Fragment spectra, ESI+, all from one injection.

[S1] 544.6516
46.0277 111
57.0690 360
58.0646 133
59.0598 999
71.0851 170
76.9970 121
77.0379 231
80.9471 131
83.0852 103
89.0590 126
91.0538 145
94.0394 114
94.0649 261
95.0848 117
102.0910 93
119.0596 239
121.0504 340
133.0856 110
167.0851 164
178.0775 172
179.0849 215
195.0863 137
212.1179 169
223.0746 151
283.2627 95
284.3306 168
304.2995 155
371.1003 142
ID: Fragments with one fitting formula: 102.0910 C5H12NO+, 94.0649 C6H8N+, 83.0852 C6H11+. RT = 1195 s

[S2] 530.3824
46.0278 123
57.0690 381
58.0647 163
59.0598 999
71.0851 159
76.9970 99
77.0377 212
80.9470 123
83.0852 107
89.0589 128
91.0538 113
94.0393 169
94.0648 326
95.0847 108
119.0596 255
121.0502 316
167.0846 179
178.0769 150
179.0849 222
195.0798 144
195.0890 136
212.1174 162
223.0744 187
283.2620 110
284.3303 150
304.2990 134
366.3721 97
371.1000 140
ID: Fragments with one fitting formula: 94.0648 C6H8N+, 91.0538 C7H7+, 83.0852 C6H11+, 71.0851 C5H11+, 58.0647 C3H8N+. RT = 1191 s

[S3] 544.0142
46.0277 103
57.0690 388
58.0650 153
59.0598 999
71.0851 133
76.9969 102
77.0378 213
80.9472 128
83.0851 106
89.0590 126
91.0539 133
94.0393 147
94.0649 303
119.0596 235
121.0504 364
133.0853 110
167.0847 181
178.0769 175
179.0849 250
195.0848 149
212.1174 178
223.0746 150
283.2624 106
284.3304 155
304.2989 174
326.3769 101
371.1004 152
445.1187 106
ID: Fragments with one fitting formula: 94.0649 C6H8N+, 91.0539 C7H7+, 83.0851 C6H11+, 71.0851 C5H11+, 58.0650 C3H8N+. RT = 1194 s

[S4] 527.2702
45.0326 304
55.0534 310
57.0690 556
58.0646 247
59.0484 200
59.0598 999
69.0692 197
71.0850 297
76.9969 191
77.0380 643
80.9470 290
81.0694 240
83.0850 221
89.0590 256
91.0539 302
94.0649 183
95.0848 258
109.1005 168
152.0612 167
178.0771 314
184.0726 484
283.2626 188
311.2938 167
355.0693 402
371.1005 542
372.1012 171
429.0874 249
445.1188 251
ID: Fragments with one fitting formula: 94.0649 C6H8N+, 91.0539 C7H7+. Possible markers: 91.0539 (benzyl or tropylium). RT = 1189 s

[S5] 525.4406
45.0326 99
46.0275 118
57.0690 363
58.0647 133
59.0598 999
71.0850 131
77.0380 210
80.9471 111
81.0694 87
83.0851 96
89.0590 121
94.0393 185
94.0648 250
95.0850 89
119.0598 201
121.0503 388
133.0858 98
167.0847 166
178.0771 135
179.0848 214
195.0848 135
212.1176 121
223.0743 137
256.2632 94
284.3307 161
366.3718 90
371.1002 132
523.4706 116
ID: Fragments with one fitting formula: 94.0648 C6H8N+, 83.0851 C6H11+. RT = 1184 s

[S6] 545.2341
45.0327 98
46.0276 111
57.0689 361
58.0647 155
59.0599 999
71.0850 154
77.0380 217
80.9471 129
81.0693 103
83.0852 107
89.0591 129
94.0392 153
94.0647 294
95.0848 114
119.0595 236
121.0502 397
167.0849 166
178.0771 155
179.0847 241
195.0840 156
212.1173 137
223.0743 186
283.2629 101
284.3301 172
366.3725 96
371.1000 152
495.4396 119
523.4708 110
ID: Fragments with one fitting formula: 83.0852 C6H11+, 58.0647 C3H8N+. RT = 1185 s

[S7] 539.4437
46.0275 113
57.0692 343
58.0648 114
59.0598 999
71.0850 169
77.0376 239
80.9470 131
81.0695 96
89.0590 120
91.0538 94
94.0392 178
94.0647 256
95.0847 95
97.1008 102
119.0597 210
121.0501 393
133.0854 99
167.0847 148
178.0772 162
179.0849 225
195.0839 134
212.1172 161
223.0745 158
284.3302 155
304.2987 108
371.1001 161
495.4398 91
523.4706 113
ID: Fragments with one fitting formula: 97.1008 C7H13+, 94.0647 C6H8N+, 81.0695 C6H9+, 58.0648 C3H8N+. RT = 1188 s

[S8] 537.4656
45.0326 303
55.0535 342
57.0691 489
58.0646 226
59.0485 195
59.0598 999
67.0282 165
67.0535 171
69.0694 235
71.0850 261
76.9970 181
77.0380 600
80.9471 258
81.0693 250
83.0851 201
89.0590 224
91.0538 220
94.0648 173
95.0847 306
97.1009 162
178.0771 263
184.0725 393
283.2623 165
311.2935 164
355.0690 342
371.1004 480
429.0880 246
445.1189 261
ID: Fragments with one fitting formula: 97.1009 C7H13+, 94.0648 C6H8N+, 83.0851 C6H11+. RT = 1185 s

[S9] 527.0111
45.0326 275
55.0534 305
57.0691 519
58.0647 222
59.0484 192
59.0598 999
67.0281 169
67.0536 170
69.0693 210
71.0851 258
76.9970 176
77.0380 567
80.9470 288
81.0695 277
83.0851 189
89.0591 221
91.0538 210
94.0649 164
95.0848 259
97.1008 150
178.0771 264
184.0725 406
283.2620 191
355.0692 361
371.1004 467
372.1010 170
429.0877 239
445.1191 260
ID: Fragments with one fitting formula: 97.1008 C7H13+, 94.0649 C6H8N+, 83.0851 C6H11+, 58.0647 C3H8N+. RT = 1184 s

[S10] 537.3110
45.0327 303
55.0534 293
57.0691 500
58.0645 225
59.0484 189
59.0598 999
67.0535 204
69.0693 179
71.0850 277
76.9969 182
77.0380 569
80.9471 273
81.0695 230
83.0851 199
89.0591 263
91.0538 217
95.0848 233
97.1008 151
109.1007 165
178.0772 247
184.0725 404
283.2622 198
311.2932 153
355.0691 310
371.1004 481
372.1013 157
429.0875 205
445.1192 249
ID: Fragments with one fitting formula: 91.0538 C7H7+. Possible markers: 91.0538 (benzyl or tropylium). RT = 1186 s

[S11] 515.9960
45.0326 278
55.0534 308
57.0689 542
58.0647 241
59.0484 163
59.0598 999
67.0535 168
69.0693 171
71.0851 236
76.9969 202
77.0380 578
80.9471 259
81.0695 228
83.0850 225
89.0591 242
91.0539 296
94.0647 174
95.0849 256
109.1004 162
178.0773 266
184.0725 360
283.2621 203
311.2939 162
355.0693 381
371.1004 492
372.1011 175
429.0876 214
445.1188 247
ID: Fragments with one fitting formula: 91.0539 C7H7+, 81.0695 C6H9+, 58.0647 C3H8N+. Possible markers: 91.0539 (benzyl or tropylium). RT = 1193 s

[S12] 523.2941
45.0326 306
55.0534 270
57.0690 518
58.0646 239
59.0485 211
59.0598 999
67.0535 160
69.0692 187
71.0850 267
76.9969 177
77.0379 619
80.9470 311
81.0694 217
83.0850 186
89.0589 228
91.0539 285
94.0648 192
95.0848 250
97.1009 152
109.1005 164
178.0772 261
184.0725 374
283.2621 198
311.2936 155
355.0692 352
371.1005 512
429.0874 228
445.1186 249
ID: Fragments with one fitting formula: 97.1009 C7H13+, 94.0648 C6H8N+, 91.0539 C7H7+. Possible markers: 91.0539 (benzyl or tropylium). RT = 1191 s

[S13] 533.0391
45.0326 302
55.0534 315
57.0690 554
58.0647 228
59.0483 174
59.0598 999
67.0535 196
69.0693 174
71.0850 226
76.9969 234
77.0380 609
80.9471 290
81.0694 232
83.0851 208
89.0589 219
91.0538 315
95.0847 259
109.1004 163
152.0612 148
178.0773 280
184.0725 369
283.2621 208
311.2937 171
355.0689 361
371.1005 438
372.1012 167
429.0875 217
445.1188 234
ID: Fragments with one fitting formula: 91.0538 C7H7+, 58.0647 C3H8N+. Possible markers: 91.0538 (benzyl or tropylium). RT = 1192 s

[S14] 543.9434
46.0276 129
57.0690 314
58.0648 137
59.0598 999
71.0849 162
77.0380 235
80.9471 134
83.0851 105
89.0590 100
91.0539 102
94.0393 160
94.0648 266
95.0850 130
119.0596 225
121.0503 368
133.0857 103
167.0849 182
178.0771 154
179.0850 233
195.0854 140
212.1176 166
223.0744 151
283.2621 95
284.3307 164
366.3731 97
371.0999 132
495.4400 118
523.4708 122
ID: Fragments with one fitting formula: 94.0648 C6H8N+, 91.0539 C7H7+, 58.0648 C3H8N+. RT = 1186 s

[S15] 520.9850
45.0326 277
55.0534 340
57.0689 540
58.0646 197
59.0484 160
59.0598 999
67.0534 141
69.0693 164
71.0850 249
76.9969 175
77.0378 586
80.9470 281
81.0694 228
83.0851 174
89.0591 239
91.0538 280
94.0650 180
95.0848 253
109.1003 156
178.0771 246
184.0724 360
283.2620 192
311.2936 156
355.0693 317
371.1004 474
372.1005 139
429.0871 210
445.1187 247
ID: Fragments with one fitting formula: 94.0650 C6H8N+, 91.0538 C7H7+. Possible markers: 91.0538 (benzyl or tropylium). RT = 1190 s

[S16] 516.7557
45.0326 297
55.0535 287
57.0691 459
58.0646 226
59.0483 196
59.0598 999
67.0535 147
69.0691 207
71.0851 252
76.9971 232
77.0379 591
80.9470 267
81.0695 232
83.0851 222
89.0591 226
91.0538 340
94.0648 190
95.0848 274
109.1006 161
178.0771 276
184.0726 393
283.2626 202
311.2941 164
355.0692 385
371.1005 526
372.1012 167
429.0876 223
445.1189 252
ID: Fragments with one fitting formula: 94.0648 C6H8N+, 83.0851 C6H11+, 71.0851 C5H11+. RT = 1194 s

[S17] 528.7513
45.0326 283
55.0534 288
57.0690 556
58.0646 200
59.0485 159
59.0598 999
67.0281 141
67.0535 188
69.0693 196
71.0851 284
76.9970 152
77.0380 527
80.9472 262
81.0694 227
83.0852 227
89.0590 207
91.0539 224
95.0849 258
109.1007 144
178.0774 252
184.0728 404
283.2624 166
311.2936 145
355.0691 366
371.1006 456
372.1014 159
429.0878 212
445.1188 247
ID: Fragments with one fitting formula: 91.0539 C7H7+, 83.0852 C6H11+, 71.0851 C5H11+. Possible markers: 91.0539 (benzyl or tropylium). RT = 1183 s

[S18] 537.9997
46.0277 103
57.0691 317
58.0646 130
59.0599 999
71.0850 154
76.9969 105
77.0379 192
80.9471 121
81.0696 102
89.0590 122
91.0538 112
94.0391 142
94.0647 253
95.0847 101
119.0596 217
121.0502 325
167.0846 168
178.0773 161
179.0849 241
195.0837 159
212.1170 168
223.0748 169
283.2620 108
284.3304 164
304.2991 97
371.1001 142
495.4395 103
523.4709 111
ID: Fragments with one fitting formula: 81.0696 C6H9+. RT = 1189 s

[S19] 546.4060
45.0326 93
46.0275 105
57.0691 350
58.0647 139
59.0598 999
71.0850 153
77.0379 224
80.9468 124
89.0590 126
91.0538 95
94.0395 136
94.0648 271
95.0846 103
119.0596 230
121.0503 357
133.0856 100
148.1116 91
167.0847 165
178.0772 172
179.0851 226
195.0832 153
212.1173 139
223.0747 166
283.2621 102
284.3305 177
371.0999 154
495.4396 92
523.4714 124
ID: Fragments with one fitting formula: 94.0648 C6H8N+, 91.0538 C7H7+. RT = 1185 s

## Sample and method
Species named by the depositors: Water
Study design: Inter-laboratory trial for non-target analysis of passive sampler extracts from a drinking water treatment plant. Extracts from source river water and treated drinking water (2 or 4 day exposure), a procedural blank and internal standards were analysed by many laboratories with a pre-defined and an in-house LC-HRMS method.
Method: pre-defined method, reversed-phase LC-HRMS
Material: river water passive sampler extract
Accession: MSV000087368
